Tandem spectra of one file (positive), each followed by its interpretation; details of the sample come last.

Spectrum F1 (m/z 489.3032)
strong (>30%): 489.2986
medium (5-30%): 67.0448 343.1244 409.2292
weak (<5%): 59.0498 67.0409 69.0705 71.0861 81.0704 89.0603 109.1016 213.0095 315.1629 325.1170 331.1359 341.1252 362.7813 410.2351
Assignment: Low-mass fragments fit 109.1016 C8H13+, 89.0603 C4H9O2+, 81.0704 C6H9+, 71.0861 C5H11+, 69.0705 C5H9+, 59.0498 C3H7O+. No confident formula. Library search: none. Eluted at 22.6 min.

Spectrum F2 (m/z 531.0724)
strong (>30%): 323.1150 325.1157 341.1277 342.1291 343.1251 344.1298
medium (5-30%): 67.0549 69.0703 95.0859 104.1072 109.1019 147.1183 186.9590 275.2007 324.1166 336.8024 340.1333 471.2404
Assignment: Low-mass fragments fit 109.1019 C8H13+, 104.1072 C5H14NO+, 95.0859 C7H11+, 69.0703 C5H9+, 67.0549 C5H7+. No confident formula. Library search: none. Eluted at 22.7 min.

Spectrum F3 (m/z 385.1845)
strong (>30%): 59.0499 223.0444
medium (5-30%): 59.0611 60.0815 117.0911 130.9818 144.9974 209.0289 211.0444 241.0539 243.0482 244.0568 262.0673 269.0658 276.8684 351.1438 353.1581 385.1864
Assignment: Low-mass fragments fit 117.0911 C6H13O2+, 60.0815 C3H10N+. No confident formula. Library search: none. Eluted at 22.6 min.

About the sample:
Source: Vulcanidas insolatus
Mass spectrometer: Q Exactive
Preparation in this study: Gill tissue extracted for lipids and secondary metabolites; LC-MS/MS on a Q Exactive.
Sample: material: gill tissue
Title: Bathymodiolus comp
Keywords: metabolomics
